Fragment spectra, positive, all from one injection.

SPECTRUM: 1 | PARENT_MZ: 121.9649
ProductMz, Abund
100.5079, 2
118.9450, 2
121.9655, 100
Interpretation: Reads as inorganic or metal-containing ion. A better scan would help confirm this. Confidence 0.78. Observed at 14.4 min.

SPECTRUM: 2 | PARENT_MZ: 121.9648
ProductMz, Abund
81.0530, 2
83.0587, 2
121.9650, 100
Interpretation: Reads as inorganic or metal-containing ion. A better scan would help confirm this. Confidence 0.75. Observed at 14.4 min.

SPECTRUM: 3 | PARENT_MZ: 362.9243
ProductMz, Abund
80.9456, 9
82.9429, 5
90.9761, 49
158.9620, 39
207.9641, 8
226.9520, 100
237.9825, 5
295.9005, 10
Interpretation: Reads as inorganic or metal-containing ion. Confidence 0.80. Observed at 14.6 min.

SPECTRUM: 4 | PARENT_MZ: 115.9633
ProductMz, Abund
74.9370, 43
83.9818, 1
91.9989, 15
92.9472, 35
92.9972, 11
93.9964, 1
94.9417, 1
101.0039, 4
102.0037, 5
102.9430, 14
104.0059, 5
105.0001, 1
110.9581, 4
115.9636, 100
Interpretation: Reads as inorganic or metal-containing ion. A better scan would help confirm this. Confidence 0.73. Observed at 14.7 min.

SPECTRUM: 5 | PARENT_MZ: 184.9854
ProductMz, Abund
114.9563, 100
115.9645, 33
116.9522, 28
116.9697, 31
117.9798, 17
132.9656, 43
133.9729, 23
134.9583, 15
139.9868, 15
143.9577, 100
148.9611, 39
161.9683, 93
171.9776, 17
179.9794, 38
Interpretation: Reads as inorganic or metal-containing ion. Confidence 0.80. Observed at 14.7 min.

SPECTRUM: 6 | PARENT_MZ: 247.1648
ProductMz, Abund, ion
83.0638, 9, 
107.0586, 8, 
124.0867, 100, 
125.0888, 22, 
166.0045, 7, 
173.9919, 9, 
189.0082, 11, 
189.1099, 10, 
204.1450, 11, 
205.1056, 9, 
205.1437, 7, C10H21O4+ loss of CH2N2
206.1381, 23, C9H20NO4+ loss of C2H3N
224.9417, 9, 
247.1649, 24, C11H23N2O4+ (precursor)
Interpretation: Best ion formula, uncertain: C11H23N2O4+. Confidence 0.70. Observed at 14.6 min.

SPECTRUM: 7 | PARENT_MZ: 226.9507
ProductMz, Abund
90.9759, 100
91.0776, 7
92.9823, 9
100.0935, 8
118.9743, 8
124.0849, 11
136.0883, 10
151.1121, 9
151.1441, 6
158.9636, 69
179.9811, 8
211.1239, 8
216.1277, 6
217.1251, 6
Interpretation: Reads as inorganic or metal-containing ion. Confidence 0.80. Observed at 14.6 min.

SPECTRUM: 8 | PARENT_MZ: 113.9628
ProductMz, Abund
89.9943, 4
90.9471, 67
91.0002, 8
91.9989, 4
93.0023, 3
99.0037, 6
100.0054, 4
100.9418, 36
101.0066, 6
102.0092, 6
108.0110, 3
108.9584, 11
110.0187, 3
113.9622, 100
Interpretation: Reads as inorganic or metal-containing ion. Confidence 0.80. Observed at 14.7 min.

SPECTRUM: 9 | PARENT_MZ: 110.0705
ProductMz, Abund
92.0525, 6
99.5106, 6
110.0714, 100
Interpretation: Best ion formula, uncertain: C5H8N3+. A better scan would help confirm this. Observed at 14.6 min.

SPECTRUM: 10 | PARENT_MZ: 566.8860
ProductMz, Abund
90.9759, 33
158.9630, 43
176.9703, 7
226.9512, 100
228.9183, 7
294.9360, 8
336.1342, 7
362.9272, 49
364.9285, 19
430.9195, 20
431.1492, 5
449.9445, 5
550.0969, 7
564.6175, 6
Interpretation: Reads as inorganic or metal-containing ion. Confidence 0.80. Observed at 14.6 min.

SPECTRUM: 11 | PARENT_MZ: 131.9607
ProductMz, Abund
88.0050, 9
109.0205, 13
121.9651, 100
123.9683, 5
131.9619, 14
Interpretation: Reads as inorganic or metal-containing ion. Confidence 0.80. Observed at 14.1 min.

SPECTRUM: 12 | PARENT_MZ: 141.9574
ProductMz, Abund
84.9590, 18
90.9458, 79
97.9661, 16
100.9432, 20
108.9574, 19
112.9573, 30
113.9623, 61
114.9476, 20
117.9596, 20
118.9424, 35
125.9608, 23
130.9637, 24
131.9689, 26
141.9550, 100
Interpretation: Reads as inorganic or metal-containing ion. A better scan would help confirm this. Confidence 0.78. Observed at 14.8 min.

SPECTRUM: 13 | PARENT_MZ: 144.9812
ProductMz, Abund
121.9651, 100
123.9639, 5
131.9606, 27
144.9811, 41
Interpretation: Reads as inorganic or metal-containing ion. Confidence 0.80. Observed at 14.6 min.

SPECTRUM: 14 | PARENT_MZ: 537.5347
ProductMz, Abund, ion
281.2943, 25, C18H37N2+
282.2786, 73, C18H36NO+
283.2815, 12, 
284.2882, 2, 
299.3051, 28, C18H39N2O+
300.3096, 5, 
537.5343, 100, C34H69N2O2+ (precursor)
Interpretation: Tentatively N-[2-(hexadecanoylamino)ethyl]hexadecanamide, CCCCCCCCCCCCCCCC(=O)NCCNC(=O)CCCCCCCCCCCCCCC or a related isomer (C34H68N2O2, [M+H]+). Likely class: Fatty Acyls. Confidence 0.68. Observed at 14.3 min.
Possible structures for C34H68N2O2 [M+H]+ (probability): N-[2-(hexadecanoylamino)ethyl]hexadecanamide, CCCCCCCCCCCCCCCC(=O)NCCNC(=O)CCCCCCCCCCCCCCC, p=68% | not listed, p=32%

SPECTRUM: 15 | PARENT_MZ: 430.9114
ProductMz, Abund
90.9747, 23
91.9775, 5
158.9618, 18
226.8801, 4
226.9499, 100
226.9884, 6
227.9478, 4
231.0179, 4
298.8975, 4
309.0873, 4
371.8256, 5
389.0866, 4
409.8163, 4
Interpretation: Reads as inorganic or metal-containing ion. Confidence 0.80. Observed at 14.6 min.

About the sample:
Source: Citrus sinensis
Mass spectrometer: maXis 4G
Strain: Valencia orange
Material: leaf
Extract: ethanol
Project: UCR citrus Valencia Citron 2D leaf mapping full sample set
